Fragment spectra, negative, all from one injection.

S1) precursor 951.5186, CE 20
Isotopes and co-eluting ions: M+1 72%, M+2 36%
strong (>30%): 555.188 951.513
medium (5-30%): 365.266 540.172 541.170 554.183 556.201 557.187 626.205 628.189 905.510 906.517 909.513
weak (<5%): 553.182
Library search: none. Formula: undetermined. Mass differences fit C2H2O to 909.513, CH2O2 to 905.510. Eluted at 287 s.

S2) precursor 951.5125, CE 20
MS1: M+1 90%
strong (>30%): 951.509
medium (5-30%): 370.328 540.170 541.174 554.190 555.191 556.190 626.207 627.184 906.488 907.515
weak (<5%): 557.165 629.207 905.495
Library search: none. Formula: undetermined. Mass differences fit CO2 to 907.515, CH3NO to 906.488. Eluted at 274 s.

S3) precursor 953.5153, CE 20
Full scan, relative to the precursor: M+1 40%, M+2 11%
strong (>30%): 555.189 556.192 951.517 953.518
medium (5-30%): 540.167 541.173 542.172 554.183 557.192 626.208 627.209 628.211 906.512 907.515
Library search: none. Formula: undetermined. Mass differences fit CH2O2 to 907.515. Eluted at 266 s.

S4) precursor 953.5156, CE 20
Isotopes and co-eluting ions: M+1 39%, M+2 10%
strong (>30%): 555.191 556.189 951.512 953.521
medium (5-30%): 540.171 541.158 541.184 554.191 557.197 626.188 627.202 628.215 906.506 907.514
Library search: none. Formula: undetermined. Mass differences fit CH2O2 to 907.514. Eluted at 273 s.

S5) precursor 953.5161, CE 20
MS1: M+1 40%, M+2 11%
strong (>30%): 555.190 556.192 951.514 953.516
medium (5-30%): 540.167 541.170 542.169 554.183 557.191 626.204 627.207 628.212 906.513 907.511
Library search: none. Formula: undetermined. Mass differences fit CH2O2 to 907.511. Eluted at 267 s.

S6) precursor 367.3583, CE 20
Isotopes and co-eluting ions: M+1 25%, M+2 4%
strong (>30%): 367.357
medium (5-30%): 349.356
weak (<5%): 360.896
Ion formula C24H47O2-; adduct and structure open. A better scan would help confirm this. Eluted at 281 s.

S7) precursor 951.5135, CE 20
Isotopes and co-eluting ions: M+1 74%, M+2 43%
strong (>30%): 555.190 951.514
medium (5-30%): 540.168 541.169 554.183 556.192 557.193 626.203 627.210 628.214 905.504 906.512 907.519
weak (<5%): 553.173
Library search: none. Formula: undetermined. Mass differences fit CO2 to 907.519, CH2O2 to 905.504. Eluted at 269 s.

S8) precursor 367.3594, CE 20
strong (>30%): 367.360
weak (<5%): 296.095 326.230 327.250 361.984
Tentative composition C24H47O2-. Eluted at 278 s.

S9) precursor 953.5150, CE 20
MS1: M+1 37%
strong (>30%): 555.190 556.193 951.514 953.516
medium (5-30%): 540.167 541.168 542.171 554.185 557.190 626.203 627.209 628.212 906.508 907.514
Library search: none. Formula: undetermined. Mass differences fit CH2O2 to 907.514. Eluted at 269 s.

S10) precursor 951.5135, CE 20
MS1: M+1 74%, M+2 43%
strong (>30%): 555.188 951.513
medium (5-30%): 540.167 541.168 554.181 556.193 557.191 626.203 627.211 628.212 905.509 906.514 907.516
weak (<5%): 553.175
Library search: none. Formula: undetermined. Mass differences fit CO2 to 907.516, CH2O2 to 905.509. Eluted at 269 s.

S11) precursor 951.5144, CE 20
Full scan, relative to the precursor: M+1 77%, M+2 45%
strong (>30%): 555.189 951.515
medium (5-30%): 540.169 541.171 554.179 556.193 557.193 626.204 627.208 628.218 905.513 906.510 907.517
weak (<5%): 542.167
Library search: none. Formula: undetermined. Mass differences fit CO2 to 907.517, CH2O2 to 905.513. Eluted at 271 s.

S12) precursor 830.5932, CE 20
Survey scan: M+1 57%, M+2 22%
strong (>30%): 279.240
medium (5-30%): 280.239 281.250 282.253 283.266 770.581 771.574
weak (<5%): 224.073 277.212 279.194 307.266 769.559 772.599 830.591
Ion formula C45H85NO10P-; adduct and structure open. Eluted at 275 s.

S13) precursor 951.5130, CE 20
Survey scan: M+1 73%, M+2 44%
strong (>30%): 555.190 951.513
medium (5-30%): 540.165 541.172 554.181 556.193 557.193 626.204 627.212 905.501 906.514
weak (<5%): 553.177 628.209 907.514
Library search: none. Formula: undetermined. Mass differences fit CO2 to 907.514, CH2O2 to 905.501. Eluted at 284 s.

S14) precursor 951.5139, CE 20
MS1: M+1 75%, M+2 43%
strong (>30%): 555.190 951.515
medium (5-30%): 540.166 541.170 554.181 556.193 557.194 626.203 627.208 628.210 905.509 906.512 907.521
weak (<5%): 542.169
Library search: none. Formula: undetermined. Mass differences fit CO2 to 907.521, CH2O2 to 905.509. Eluted at 268 s.

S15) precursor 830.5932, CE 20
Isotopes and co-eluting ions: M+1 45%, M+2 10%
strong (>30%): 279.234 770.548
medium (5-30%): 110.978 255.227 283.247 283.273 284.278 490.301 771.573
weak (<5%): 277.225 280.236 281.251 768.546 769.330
A weak lead: PC 36:2, C44H84NO8P, [M+HCOO]-. (p = 0.54). Eluted at 283 s.

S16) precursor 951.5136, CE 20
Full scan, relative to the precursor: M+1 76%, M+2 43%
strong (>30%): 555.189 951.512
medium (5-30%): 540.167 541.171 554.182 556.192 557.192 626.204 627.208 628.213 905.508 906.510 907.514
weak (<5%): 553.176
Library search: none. Formula: undetermined. Mass differences fit CO2 to 907.514, CH2O2 to 905.508. Eluted at 266 s.

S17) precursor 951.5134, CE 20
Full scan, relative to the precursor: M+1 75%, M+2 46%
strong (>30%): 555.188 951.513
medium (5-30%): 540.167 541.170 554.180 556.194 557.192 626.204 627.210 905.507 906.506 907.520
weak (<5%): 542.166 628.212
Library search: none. Formula: undetermined. Mass differences fit CO2 to 907.520, CH2O2 to 905.507. Eluted at 283 s.

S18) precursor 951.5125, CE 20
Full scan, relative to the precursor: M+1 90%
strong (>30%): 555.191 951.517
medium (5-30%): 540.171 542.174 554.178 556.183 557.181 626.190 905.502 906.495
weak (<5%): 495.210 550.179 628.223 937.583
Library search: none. Formula: undetermined. Mass differences fit CH3NO to 906.495, CH2O2 to 905.502. Eluted at 274 s.

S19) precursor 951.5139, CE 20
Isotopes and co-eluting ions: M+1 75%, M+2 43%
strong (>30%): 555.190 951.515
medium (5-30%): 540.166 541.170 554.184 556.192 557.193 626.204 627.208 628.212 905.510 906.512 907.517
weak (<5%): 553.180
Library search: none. Formula: undetermined. Mass differences fit CO2 to 907.517, CH2O2 to 905.510. Eluted at 268 s.

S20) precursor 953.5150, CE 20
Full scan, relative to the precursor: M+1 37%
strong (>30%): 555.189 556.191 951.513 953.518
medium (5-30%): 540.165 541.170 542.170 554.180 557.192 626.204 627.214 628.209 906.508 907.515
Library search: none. Formula: undetermined. Mass differences fit CH2O2 to 907.515. Eluted at 269 s.

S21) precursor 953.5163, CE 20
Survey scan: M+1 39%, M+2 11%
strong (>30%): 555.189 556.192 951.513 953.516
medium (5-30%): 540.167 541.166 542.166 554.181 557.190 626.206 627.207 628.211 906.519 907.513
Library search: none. Formula: undetermined. Mass differences fit CH2O2 to 907.513. Eluted at 270 s.

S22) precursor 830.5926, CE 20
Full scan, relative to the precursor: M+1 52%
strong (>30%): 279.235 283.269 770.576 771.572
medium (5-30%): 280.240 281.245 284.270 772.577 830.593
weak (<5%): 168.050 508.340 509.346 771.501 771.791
Likely formula C44H84NO8P ([M+HCOO]-, ion C45H85NO10P-). Eluted at 278 s.

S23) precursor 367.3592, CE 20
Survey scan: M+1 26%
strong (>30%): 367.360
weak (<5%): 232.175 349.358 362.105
Tentative composition C24H47O2-. Eluted at 278 s.

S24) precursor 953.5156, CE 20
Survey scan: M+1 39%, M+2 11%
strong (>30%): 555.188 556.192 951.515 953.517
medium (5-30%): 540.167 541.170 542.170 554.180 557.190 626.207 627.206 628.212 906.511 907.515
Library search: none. Formula: undetermined. Mass differences fit CH2O2 to 907.515. Eluted at 268 s.

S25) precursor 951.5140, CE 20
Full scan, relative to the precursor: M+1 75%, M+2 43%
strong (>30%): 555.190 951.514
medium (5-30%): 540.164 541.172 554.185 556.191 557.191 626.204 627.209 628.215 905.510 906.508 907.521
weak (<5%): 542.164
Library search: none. Formula: undetermined. Mass differences fit CO2 to 907.521, CH2O2 to 905.510. Eluted at 270 s.

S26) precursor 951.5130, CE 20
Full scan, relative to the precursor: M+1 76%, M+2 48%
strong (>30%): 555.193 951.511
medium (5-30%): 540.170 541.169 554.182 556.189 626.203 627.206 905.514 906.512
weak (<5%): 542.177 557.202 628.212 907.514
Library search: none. Formula: undetermined. Mass differences fit CO2 to 907.514, CH2O2 to 905.514. Eluted at 272 s.

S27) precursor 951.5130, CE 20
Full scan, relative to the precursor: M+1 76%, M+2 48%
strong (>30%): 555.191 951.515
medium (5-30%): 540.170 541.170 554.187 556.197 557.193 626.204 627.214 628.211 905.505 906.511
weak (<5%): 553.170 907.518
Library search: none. Formula: undetermined. Mass differences fit CO2 to 907.518, CH2O2 to 905.505. Eluted at 272 s.

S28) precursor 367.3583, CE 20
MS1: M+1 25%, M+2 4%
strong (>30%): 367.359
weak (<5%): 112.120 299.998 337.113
Ion formula C24H47O2-; adduct and structure open. A better scan would help confirm this. Eluted at 281 s.

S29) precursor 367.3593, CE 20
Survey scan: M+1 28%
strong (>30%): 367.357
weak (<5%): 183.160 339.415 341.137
Tentative composition C24H47O2-. Eluted at 283 s.

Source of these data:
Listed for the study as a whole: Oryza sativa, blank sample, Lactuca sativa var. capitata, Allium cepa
Instrument: Waters Xevo G2 Q-Tof
This injection: organism: Valerianella locusta; growth med: soil (promix and vermiculite); tissue: leaf, stem
Dataset: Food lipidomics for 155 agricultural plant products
